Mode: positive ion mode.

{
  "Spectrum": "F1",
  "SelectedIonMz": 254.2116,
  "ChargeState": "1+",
  "peak_list": [[254.2112, 10000, "C15H28NO2+ (precursor)"], [248.9918, 1147], [219.0643, 1692], [208.1697, 1128, "C13H22NO+ loss of C2H6O"], [198.1263, 614], [198.0805, 1903], [194.1534, 737, "C12H20NO+ loss of C3H8O"], [176.1435, 1707, "C12H18N+ loss of C3H10O2"], [154.1223, 1361, "C9H16NO+"], [109.1015, 623, "C8H13+"], [95.0860, 1003, "C7H11+"], [76.0048, 567]]
}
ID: Ion formula probably C15H28NO2+. Eluted at 10.3 min.

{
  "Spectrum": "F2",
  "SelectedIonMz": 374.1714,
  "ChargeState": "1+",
  "peak_list": [[356.1838, 968], [342.1669, 900], [342.1450, 8077, "C18H20N3O4+ loss of CH4O"], [332.1675, 1192], [314.1505, 1180, "C17H20N3O3+ loss of C2H4O2"], [303.3466, 1015], [303.3294, 706], [302.7736, 558], [300.1342, 10000, "C16H18N3O3+ loss of C3H6O2"], [287.1389, 3075, "C16H19N2O3+ loss of C3H5NO2"], [260.2676, 585], [249.1471, 474], [248.1140, 543], [227.2874, 587], [87.0696, 489], [82.9319, 526], [78.0069, 569], [52.9976, 495]]
}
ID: Ion formula probably C19H24N3O5+. Eluted at 10.3 min.

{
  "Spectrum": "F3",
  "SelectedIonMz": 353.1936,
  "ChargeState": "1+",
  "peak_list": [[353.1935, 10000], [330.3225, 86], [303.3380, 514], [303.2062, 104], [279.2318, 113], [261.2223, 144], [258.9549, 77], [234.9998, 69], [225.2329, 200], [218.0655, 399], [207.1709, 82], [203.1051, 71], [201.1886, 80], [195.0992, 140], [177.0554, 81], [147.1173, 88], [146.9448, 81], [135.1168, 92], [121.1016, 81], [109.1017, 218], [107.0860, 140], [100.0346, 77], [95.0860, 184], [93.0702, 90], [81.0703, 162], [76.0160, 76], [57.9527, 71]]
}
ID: Fragments with one fitting formula: 147.1173 C11H15+, 135.1168 C10H15+, 121.1016 C9H13+, 109.1017 C8H13+, 107.0860 C8H11+, 95.0860 C7H11+, 93.0702 C7H9+, 81.0703 C6H9+. Eluted at 10.4 min.

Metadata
Listed for the study as a whole: Synechococcus, environmental samples
Mass spectrometer: Orbitrap QExactive HF
Study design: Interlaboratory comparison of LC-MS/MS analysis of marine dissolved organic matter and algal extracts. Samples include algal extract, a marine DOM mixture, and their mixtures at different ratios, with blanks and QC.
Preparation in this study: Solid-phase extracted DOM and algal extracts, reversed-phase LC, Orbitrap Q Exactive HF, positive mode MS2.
Material: algal extract
Project: DOM Interlab-LCMS 2021 - lab15
Accession: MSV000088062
